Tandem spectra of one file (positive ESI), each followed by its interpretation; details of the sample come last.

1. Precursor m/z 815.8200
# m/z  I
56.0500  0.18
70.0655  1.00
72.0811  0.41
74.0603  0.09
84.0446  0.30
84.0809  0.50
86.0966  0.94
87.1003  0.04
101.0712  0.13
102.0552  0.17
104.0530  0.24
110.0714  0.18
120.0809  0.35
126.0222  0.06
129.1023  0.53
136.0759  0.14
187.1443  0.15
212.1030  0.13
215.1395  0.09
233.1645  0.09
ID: By mass alone: 136.0759 C8H10NO+, 129.1023 C6H13N2O+, 120.0809 C8H10N+, 110.0714 C5H8N3+, 102.0552 C4H8NO2+, 101.0712 C4H9N2O+, 86.0966 C5H12N+, 84.0809 C5H10N+, 84.0446 C4H6NO+, 74.0603 C3H8NO+, 72.0811 C4H10N+, 70.0655 C4H8N+, 56.0500 C3H6N+. Often a marker: 120.0809 (phenylalanine immonium), 110.0714 (histidine immonium), 86.0966 (leucine or isoleucine immonium); isomers are possible. Retention time: 235 s.

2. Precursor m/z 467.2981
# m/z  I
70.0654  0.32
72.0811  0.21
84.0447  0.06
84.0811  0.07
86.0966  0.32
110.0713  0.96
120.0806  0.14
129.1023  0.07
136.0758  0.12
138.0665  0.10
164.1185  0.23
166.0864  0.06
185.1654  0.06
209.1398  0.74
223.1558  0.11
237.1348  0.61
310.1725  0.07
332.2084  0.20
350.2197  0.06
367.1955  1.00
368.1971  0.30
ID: C22H39N6O5+; most likely C22H38N6O5 as [M+H]+. No structure assigned. Retention time: 116 s.
Peaks:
  350.2197 C17H28N5O3+
  332.2084 C17H26N5O2+
  237.1348 C11H17N4O2+
  223.1558 C11H19N4O+
  209.1398 C10H17N4O+
  185.1654 C10H21N2O+
  166.0864 C9H12NO2+
  164.1185 C9H14N3+
  138.0665 C6H8N3O+
  136.0758 C8H10NO+
  129.1023 C6H13N2O+
  120.0806 C8H10N+
  110.0713 C5H8N3+
  86.0966 C5H12N+
  84.0811 C5H10N+
  84.0447 C4H6NO+
  72.0811 C4H10N+
  70.0654 C4H8N+

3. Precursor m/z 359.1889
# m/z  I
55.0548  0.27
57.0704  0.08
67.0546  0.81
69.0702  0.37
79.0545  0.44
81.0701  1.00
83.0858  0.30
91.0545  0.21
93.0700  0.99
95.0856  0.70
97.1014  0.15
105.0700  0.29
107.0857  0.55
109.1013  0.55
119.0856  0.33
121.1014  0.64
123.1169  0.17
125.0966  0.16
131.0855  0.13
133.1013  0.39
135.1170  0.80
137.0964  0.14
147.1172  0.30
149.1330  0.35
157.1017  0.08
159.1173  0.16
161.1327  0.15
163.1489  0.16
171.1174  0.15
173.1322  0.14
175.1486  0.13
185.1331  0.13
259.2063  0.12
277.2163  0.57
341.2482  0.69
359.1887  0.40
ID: Ranked ion formulas (unconfirmed): C18H31O5S+, score 0.31. By mass alone: 173.1322 C13H17+, 171.1174 C13H15+, 163.1489 C12H19+, 161.1327 C12H17+, 159.1173 C12H15+, 157.1017 C12H13+, 149.1330 C11H17+, 147.1172 C11H15+, 137.0964 C9H13O+, 135.1170 C10H15+, 133.1013 C10H13+, 131.0855 C10H11+, 125.0966 C8H13O+, 123.1169 C9H15+, 121.1014 C9H13+, 119.0856 C9H11+, 109.1013 C8H13+, 107.0857 C8H11+, 105.0700 C8H9+, 97.1014 C7H13+, 95.0856 C7H11+, 93.0700 C7H9+, 91.0545 C7H7+, 83.0858 C6H11+, 81.0701 C6H9+, 79.0545 C6H7+, 69.0702 C5H9+, 67.0546 C5H7+, 57.0704 C4H9+, 55.0548 C4H7+. Often a marker: 91.0545 (benzyl or tropylium); isomers are possible. Retention time: 268 s.

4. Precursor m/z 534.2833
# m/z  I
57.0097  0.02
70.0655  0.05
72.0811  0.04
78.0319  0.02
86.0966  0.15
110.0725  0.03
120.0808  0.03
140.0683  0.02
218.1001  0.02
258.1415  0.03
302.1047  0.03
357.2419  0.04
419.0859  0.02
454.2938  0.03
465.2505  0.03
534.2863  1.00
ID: By mass alone: 120.0808 C8H10N+, 86.0966 C5H12N+, 72.0811 C4H10N+, 70.0655 C4H8N+. Often a marker: 120.0808 (phenylalanine immonium), 86.0966 (leucine or isoleucine immonium), 70.0655 (proline immonium); isomers are possible. Retention time: 269 s.

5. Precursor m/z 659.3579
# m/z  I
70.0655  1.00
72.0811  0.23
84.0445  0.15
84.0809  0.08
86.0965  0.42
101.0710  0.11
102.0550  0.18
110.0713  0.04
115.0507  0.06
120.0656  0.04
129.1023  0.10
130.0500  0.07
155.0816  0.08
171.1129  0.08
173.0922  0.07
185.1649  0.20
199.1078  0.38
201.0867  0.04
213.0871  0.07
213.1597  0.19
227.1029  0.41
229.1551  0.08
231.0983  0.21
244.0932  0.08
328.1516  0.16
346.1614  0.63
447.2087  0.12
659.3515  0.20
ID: By mass alone: 173.0922 C7H13N2O3+, 171.1129 C8H15N2O2+, 155.0816 C7H11N2O2+, 130.0500 C5H8NO3+, 129.1023 C6H13N2O+, 115.0507 C4H7N2O2+, 102.0550 C4H8NO2+, 101.0710 C4H9N2O+, 86.0965 C5H12N+, 84.0809 C5H10N+, 84.0445 C4H6NO+, 72.0811 C4H10N+, 70.0655 C4H8N+. Often a marker: 86.0965 (leucine or isoleucine immonium), 70.0655 (proline immonium); isomers are possible. Retention time: 130 s.

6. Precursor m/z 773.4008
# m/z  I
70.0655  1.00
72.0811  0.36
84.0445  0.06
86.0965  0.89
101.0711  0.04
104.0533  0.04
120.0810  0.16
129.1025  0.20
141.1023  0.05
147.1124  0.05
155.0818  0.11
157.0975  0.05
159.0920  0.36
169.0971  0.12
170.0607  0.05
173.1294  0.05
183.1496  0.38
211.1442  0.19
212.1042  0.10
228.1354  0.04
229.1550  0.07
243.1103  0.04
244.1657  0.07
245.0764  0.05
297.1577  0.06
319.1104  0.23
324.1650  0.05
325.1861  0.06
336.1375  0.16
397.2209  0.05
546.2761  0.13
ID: By mass alone: 159.0920 C10H11N2+, 155.0818 C7H11N2O2+, 129.1025 C6H13N2O+, 120.0810 C8H10N+, 86.0965 C5H12N+, 84.0445 C4H6NO+, 72.0811 C4H10N+, 70.0655 C4H8N+. Often a marker: 159.0920 (tryptophan immonium), 120.0810 (phenylalanine immonium), 86.0965 (leucine or isoleucine immonium); isomers are possible. Retention time: 224 s.

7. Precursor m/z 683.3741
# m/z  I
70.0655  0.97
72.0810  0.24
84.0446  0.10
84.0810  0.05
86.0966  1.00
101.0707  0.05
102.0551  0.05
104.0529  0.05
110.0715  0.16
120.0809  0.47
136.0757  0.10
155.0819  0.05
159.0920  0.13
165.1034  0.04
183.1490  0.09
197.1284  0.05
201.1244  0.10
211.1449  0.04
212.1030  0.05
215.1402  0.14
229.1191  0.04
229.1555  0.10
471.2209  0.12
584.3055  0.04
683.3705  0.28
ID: C33H52N6NaO8+; most likely C33H52N6O8 as [M+Na]+. No structure assigned. This ion alone may not settle the call. Retention time: 209 s.
Peaks:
  683.3705 precursor
  584.3055 C28H43N5NaO7+ (loss of C5H9NO)
  215.1402 C13H20NaO+
  212.1030 C9H14N3O3+
  211.1449 C11H19N2O2+
  197.1284 C10H17N2O2+
  183.1490 C10H19N2O+
  159.0920 C10H11N2+
  155.0819 C7H11N2O2+
  136.0757 C8H10NO+
  120.0809 C8H10N+
  110.0715 C5H8N3+
  102.0551 C4H8NO2+
  101.0707 C4H9N2O+
  86.0966 C5H12N+
  84.0810 C5H10N+
  84.0446 C4H6NO+
  72.0810 C4H10N+
  70.0655 C4H8N+

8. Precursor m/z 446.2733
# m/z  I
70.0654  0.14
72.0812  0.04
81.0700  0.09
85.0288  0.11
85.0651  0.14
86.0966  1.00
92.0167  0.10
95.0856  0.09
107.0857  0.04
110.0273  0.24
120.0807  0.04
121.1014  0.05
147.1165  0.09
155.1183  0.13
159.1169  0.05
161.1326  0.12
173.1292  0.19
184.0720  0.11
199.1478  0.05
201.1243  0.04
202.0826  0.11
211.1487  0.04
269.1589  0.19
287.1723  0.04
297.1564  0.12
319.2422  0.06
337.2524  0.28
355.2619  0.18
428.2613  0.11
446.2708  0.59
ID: By mass alone: 161.1326 C12H17+, 159.1169 C12H15+, 155.1183 C8H15N2O+, 147.1165 C11H15+, 121.1014 C9H13+, 95.0856 C7H11+, 86.0966 C5H12N+, 85.0651 C5H9O+, 85.0288 C4H5O2+, 81.0700 C6H9+, 70.0654 C4H8N+. Retention time: 229 s.

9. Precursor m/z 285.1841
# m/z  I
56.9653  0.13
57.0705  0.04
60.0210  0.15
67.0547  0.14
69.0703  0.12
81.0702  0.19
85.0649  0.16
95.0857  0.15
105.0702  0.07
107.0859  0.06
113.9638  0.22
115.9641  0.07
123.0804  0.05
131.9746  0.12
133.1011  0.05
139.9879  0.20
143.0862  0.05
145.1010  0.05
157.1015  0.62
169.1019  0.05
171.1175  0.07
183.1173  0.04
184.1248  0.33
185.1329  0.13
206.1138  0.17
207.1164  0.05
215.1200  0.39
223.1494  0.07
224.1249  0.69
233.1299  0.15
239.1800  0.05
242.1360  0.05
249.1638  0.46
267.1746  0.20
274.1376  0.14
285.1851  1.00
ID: The ion is C19H25O2+. Retention time: 275 s.
Peaks:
  285.1851 precursor
  267.1746 C19H23O+ (loss of H2O)
  249.1638 C19H21+ (loss of 2 H2O)
  239.1800 C18H23+ (loss of CH2O2)
  185.1329 C14H17+
  184.1248 C14H16+•
  183.1173 C14H15+
  171.1175 C13H15+
  169.1019 C13H13+
  157.1015 C12H13+
  145.1010 C11H13+
  143.0862 C11H11+
  133.1011 C10H13+
  123.0804 C8H11O+
  107.0859 C8H11+
  105.0702 C8H9+
  95.0857 C7H11+
  85.0649 C5H9O+
  81.0702 C6H9+
  69.0703 C5H9+
  67.0547 C5H7+
  57.0705 C4H9+

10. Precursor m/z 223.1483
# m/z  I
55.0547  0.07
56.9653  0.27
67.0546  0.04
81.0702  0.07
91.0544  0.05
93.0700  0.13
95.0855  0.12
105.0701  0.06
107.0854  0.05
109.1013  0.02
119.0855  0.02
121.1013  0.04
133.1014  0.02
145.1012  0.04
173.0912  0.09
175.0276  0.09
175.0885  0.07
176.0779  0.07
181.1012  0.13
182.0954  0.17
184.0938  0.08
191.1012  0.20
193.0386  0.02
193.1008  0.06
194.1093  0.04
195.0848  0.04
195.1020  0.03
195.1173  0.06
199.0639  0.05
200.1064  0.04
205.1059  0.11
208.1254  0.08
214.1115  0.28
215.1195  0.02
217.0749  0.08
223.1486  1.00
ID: Ion formula probably C17H19+. This spectrum alone may not be enough to confirm it. Retention time: 272 s.

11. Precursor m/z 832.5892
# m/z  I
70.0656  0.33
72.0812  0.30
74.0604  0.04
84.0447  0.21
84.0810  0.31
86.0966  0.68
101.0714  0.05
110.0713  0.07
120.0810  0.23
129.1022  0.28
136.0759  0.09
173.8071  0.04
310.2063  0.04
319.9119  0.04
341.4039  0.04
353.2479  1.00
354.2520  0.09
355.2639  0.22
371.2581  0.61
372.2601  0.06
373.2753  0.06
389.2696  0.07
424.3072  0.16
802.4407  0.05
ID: By mass alone: 136.0759 C8H10NO+, 129.1022 C6H13N2O+, 120.0810 C8H10N+, 110.0713 C5H8N3+, 101.0714 C4H9N2O+, 86.0966 C5H12N+, 84.0810 C5H10N+, 84.0447 C4H6NO+, 72.0812 C4H10N+, 70.0656 C4H8N+. Often a marker: 120.0810 (phenylalanine immonium), 86.0966 (leucine or isoleucine immonium), 84.0810 (lysine or pipecolate immonium); isomers are possible. Retention time: 287 s.

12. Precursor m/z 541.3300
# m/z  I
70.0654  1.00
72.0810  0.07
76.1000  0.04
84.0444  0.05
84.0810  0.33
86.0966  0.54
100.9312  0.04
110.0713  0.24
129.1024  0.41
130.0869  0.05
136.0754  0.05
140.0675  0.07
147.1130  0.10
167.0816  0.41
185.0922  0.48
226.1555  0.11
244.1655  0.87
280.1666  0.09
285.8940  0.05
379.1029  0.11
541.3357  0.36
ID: By mass alone: 167.0816 C8H11N2O2+, 147.1130 C6H15N2O2+, 130.0869 C6H12NO2+, 129.1024 C6H13N2O+, 110.0713 C5H8N3+, 86.0966 C5H12N+, 84.0810 C5H10N+, 84.0444 C4H6NO+, 72.0810 C4H10N+, 70.0654 C4H8N+. Often a marker: 110.0713 (histidine immonium), 86.0966 (leucine or isoleucine immonium), 84.0810 (lysine or pipecolate immonium); isomers are possible. Retention time: 115 s.

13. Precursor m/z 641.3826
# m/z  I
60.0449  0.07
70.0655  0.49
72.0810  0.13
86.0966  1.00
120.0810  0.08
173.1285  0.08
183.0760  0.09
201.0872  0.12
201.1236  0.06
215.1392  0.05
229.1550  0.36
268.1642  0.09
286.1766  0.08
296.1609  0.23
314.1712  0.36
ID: Ion formula probably C30H53N6O9+. Retention time: 227 s.
Peaks:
  314.1712 C14H24N3O5+
  296.1609 C14H22N3O4+
  286.1766 C13H24N3O4+
  229.1550 C11H21N2O3+
  215.1392 C10H19N2O3+
  201.1236 C9H17N2O3+
  201.0872 C8H13N2O4+
  183.0760 C8H11N2O3+
  173.1285 C8H17N2O2+
  120.0810 C8H10N+
  86.0966 C5H12N+
  72.0810 C4H10N+
  70.0655 C4H8N+
  60.0449 C2H6NO+

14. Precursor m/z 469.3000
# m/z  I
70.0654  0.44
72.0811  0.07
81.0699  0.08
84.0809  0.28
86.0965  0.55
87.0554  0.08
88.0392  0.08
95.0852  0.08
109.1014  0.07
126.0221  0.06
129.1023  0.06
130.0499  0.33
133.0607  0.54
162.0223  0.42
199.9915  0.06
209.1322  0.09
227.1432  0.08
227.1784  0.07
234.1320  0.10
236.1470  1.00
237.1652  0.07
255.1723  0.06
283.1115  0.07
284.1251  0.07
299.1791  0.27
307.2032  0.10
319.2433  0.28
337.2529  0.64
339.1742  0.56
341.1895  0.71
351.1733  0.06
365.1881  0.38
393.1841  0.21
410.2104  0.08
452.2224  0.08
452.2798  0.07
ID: By mass alone: 130.0499 C5H8NO3+, 129.1023 C6H13N2O+, 109.1014 C8H13+, 95.0852 C7H11+, 88.0392 C3H6NO2+, 87.0554 C3H7N2O+, 86.0965 C5H12N+, 84.0809 C5H10N+, 81.0699 C6H9+, 72.0811 C4H10N+, 70.0654 C4H8N+. Often a marker: 86.0965 (leucine or isoleucine immonium), 84.0809 (lysine or pipecolate immonium), 70.0654 (proline immonium); isomers are possible. Retention time: 252 s.

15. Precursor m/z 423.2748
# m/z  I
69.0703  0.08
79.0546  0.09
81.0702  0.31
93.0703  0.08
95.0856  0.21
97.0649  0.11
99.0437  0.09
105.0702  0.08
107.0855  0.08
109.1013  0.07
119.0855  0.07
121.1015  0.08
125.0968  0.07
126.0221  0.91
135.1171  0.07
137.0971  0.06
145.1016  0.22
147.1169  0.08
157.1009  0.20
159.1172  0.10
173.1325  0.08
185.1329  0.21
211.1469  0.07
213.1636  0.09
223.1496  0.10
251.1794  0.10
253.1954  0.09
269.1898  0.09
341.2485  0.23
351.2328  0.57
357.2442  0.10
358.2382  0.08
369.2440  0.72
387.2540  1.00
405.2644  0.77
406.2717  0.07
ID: C24H39O6+; most likely C24H38O6 as [M+H]+. No structure assigned. Likely class: Steroids and steroid derivatives. Retention time: 251 s.
Structure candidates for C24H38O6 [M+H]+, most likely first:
  CC(CCC(=O)O)C1CCC2C3C(O)CC4CC(O)CCC4(C)C3C(=O)C(O)C12C, p=16%
  CC(CCC(=O)O)C1CCC2C3C(=O)C(O)C4CC(O)CCC4(C)C3CC(O)C12C, p=13%
  not listed, p=71%
Peaks:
  405.2644 C24H37O5+ (loss of H2O)
  387.2540 C24H35O4+ (loss of 2 H2O)
  369.2440 C24H33O3+ (loss of 3 H2O)
  357.2442 C23H33O3+ (loss of CH6O3)
  351.2328 C24H31O2+ (loss of H8O4)
  341.2485 C23H33O2+ (loss of CH6O4)
  213.1636 C16H21+
  185.1329 C14H17+
  173.1325 C13H17+
  159.1172 C12H15+
  157.1009 C12H13+
  147.1169 C11H15+
  145.1016 C11H13+
  137.0971 C9H13O+
  135.1171 C10H15+
  125.0968 C8H13O+
  121.1015 C9H13+
  119.0855 C9H11+
  109.1013 C8H13+
  107.0855 C8H11+
  105.0702 C8H9+
  99.0437 C5H7O2+
  97.0649 C6H9O+
  95.0856 C7H11+
  93.0703 C7H9+
  81.0702 C6H9+
  79.0546 C6H7+
  69.0703 C5H9+

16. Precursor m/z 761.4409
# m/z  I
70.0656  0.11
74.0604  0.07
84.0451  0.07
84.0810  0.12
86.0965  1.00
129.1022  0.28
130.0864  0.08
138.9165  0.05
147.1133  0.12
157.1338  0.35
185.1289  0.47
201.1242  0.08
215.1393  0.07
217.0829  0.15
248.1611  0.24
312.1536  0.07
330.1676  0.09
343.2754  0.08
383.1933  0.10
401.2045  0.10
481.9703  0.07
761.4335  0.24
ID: By mass alone: 157.1338 C8H17N2O+, 147.1133 C6H15N2O2+, 130.0864 C6H12NO2+, 129.1022 C6H13N2O+, 86.0965 C5H12N+, 84.0810 C5H10N+, 84.0451 C4H6NO+, 74.0604 C3H8NO+, 70.0656 C4H8N+. Often a marker: 86.0965 (leucine or isoleucine immonium); isomers are possible. Retention time: 123 s.

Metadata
Source: Mus musculus
MS platform: Q Exactive
Extract: methanol-water (1:1)
Material: ileum
Method: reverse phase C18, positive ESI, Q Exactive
Title: ABX 3D Mouse Plates 1-16
Tags: 3DMouse
MassIVE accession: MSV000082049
